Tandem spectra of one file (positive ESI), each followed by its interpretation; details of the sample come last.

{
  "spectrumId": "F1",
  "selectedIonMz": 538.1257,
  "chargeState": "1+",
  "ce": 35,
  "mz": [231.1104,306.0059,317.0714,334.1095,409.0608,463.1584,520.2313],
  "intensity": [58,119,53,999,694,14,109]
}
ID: No formula scored well. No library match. It comes off at 24.7 min.

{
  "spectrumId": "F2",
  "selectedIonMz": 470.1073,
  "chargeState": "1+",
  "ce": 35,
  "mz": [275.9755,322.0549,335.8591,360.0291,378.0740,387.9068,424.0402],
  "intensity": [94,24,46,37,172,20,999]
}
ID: Candidate ion formulas, none certain: C15H24N3O12S+ (score 0.10, explains 77%). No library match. It comes off at 21.6 min.

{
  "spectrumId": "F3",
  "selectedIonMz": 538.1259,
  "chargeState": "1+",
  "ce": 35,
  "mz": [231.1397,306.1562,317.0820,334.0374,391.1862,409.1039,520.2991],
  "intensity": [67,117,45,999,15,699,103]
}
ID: Candidate ion formulas, none certain: C21H29KN3O9S+ (score 0.29, explains 90%). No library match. It comes off at 23.4 min.

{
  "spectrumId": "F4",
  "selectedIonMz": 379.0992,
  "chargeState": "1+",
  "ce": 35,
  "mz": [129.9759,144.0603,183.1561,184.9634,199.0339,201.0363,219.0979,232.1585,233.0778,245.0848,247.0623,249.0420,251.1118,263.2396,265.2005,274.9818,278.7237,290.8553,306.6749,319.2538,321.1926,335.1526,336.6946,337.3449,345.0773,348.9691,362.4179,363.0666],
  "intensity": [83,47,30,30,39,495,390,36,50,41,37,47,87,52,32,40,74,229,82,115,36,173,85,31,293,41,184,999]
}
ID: Candidate ion formulas, none certain: C19H17F2O6+ (score 0.12, explains 41%). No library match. It comes off at 19.3 min.

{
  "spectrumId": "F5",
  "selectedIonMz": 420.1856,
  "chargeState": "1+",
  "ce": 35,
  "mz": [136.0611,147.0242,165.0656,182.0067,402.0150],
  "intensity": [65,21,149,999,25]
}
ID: No formula scored well. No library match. It comes off at 24.0 min.

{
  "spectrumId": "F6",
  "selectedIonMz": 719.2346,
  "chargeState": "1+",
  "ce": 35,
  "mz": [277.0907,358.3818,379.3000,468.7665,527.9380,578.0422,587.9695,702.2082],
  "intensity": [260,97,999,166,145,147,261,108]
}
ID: Losses from the precursor: NH3 to 702.2082. Candidate ion formulas, none certain: C38H39O14+ (score 0.24, explains 39%). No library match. It comes off at 23.1 min.

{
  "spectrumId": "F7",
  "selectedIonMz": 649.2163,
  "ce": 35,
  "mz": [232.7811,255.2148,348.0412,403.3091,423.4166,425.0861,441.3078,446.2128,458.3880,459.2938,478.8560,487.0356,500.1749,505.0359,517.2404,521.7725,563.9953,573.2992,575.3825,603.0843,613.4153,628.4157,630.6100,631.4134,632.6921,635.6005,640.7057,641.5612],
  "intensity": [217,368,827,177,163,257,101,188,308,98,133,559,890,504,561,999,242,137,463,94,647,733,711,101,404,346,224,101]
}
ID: Ion formula probably C24H41O20+. This scan alone may not settle the call. Much of the strong signal is not assigned to this ion. It comes off at 24.7 min.

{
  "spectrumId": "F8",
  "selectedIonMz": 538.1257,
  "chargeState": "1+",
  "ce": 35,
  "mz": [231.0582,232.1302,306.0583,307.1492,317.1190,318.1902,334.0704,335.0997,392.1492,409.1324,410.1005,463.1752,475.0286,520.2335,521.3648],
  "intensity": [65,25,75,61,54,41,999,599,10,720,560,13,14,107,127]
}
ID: Candidate ion formulas, none certain: C27H25NO9P+ (score 0.38, explains 80%). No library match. It comes off at 24.2 min.

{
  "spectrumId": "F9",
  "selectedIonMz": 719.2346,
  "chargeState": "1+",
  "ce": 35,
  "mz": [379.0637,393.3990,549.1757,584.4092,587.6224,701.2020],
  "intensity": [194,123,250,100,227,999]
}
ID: Candidate ion formulas, none certain: C26H43N2O21+ (score 0.44, explains 63%). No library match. It comes off at 22.9 min.

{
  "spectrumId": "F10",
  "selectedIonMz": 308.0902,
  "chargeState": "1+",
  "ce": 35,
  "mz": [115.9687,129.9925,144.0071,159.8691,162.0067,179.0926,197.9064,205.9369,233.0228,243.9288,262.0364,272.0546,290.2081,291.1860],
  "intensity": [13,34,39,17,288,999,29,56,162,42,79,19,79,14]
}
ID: No formula scored well. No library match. It comes off at 22.1 min.

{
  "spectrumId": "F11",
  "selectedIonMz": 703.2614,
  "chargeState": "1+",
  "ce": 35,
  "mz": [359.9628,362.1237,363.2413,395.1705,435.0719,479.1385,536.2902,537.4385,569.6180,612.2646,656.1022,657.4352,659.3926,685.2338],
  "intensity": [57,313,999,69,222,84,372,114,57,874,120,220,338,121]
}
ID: Candidate ion formulas, none certain: C39H40N2NaO9+ (score 0.17, explains 62%). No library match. It comes off at 21.9 min.

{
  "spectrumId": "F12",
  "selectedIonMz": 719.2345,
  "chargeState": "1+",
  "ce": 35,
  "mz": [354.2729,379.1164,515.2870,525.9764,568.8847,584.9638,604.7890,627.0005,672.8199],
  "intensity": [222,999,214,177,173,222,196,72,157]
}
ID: Candidate ion formulas, none certain: C29H44NaO19+ (score 0.10, explains 44%). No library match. It comes off at 21.7 min.

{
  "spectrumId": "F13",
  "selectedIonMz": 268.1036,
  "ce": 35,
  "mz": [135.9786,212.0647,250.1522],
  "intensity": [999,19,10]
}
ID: Ion formula probably C10H14N5O4+. This scan alone may not settle the call. (p = 0.88). It comes off at 24.4 min.

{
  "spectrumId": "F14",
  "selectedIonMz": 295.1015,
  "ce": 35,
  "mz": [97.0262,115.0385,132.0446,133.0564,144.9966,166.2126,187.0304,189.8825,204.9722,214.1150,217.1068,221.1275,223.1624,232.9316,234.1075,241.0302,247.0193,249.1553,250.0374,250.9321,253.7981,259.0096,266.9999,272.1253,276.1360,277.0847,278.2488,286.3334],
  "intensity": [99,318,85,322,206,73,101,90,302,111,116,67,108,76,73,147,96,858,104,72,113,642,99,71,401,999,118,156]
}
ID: Losses from the precursor: C6H12O6 to 115.0385. By mass alone: 115.0385 C5H7O3+. No formula scored well. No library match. It comes off at 24.7 min.

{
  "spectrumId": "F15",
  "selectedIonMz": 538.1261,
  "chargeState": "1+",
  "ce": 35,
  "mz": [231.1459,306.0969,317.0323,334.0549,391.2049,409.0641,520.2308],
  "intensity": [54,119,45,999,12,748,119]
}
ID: Candidate ion formulas, none certain: C27H25NO9P+ (score 0.34, explains 85%). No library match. It comes off at 23.9 min.

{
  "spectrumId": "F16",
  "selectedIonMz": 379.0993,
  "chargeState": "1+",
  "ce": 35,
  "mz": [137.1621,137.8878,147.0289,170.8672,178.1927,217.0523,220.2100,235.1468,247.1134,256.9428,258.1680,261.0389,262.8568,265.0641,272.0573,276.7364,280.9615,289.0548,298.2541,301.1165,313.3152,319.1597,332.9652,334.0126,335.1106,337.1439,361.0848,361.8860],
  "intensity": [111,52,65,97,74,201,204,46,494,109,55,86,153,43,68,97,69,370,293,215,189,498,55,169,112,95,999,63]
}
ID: Losses from the precursor: CO2 to 335.1106. By mass alone: 147.0289 C5H7O5+. No formula scored well. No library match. It comes off at 22.2 min.

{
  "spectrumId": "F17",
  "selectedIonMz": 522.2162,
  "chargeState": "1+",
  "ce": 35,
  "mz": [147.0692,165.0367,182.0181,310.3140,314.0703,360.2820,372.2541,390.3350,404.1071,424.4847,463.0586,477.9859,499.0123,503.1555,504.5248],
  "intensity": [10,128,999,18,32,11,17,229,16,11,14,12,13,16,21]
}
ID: Candidate ion formulas, none certain: C26H36NO8S+ (score 0.19, explains 54%). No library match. It comes off at 24.0 min.

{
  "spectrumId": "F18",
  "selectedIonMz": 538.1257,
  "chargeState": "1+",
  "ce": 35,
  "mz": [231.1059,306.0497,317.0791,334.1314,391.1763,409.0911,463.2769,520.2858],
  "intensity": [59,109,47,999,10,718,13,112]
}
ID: Candidate ion formulas, none certain: C21H29KN3O9S+ (score 0.13, explains 86%). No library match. It comes off at 24.2 min.

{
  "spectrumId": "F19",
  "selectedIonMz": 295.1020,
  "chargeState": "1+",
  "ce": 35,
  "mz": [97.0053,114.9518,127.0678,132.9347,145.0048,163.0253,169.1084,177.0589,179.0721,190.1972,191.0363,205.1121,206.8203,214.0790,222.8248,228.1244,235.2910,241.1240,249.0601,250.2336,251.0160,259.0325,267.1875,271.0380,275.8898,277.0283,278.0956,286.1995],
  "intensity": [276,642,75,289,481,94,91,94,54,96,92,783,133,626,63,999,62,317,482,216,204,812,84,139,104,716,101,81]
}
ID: Losses from the precursor: C2H6O to 249.0601. By mass alone: 169.1084 C7H13N4O+. No formula scored well. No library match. It comes off at 19.0 min.

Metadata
Listed for the study as a whole: Petroselinum crispum, blank sample
MS platform: LTQ-FT (Thermo Fisher Scientific)
Sample metadata: tissue: shoot; cultivar: Paramount; organism: Petroselinum crispum
Study: LC-MS analysis of parsley
